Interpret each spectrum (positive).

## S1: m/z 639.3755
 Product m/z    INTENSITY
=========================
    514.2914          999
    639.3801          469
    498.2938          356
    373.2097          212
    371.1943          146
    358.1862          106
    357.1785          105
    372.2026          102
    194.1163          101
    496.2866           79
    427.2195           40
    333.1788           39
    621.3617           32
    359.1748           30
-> C35H51N4O7+; most likely C35H50N4O7 as [M+H]+. No structure assigned. Class: Tetrapyrroles and derivatives. This scan alone may not settle the call. (p = 0.78). Retention time: 458 s.

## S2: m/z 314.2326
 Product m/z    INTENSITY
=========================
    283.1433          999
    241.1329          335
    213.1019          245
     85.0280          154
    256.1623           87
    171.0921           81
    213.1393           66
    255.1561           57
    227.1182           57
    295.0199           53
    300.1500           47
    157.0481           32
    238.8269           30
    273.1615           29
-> Composition C17H32NO4+; not identified further. This scan alone may not settle the call. Retention time: 462 s.

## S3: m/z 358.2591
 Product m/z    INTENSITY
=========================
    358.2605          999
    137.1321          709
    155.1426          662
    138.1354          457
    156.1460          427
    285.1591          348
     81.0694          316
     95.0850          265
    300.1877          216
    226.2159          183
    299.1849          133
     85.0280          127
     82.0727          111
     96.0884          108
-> Losses from the precursor: C3H9N to 299.1849, C5H8O4 to 226.2159. Low-mass fragments fit 155.1426 C10H19O+, 137.1321 C10H17+, 95.0850 C7H11+, 85.0280 C4H5O2+, 81.0694 C6H9+. Retention time: 471 s.

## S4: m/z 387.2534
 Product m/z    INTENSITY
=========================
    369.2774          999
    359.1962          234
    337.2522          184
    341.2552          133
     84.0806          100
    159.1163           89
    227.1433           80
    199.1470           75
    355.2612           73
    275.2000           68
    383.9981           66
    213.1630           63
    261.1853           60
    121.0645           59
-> Composition C24H35O4+; not identified further. This scan alone may not settle the call. Retention time: 471 s.

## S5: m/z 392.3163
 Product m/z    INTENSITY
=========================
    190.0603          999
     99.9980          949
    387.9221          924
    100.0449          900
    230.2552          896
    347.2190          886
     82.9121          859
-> Composition C24H42NO3+; not identified further. This scan alone may not settle the call. Retention time: 473 s.

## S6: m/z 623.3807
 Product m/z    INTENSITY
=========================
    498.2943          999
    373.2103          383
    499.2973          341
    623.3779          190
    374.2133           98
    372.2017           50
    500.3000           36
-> Peaks explained: 498.2943 C28H40N3O5+, 373.2103 C21H29N2O4+. Tentative composition C35H51N4O6+. (p = 0.57). Retention time: 476 s.

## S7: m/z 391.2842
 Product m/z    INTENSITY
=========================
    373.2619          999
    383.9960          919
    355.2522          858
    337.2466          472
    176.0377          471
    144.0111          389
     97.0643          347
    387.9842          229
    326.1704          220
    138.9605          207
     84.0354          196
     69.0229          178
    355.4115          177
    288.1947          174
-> Composition C24H39O4+; not identified further. This scan alone may not settle the call. Retention time: 487 s.

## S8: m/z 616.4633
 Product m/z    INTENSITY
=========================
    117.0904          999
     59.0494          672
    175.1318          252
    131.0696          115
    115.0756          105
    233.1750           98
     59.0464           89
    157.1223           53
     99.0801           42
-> Peaks explained: 175.1318 C9H19O3+, 131.0696 C6H11O3+, 117.0904 C6H13O2+, 59.0494 C3H7O+. Tentatively PPG (10), CC(O)COC(C)COC(C)COC(C)COC(C)COC(C)COC(C)COC(C)COC(C)COC(C)CO (C30H62O11, [M+NH4]+). Class: Organooxygen compounds. (p = 0.65). Retention time: 498 s.
Chance of each structure for C30H62O11 [M+NH4]+: PPG (10), CC(O)COC(C)COC(C)COC(C)COC(C)COC(C)COC(C)COC(C)COC(C)COC(C)CO (0.65); CC(O)COC(C)COC(C)COC(C)COC(C)COCC(C)OCC(C)OCC(C)OCC(C)OCC(C)O (0.07); something else (0.28)

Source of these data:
Source given for the study: environmental samples
MS platform: LTQ Orbitrap Elite
Run details: latitude and longitude as deposited: 32.55 N, 117.08 W; method: LC-MS/MS positive mode, LTQ Orbitrap Elite; material: seawater or river water; site: Tijuana River; setting: river water (Tijuana River); extract: PPL solid-phase extraction
Title: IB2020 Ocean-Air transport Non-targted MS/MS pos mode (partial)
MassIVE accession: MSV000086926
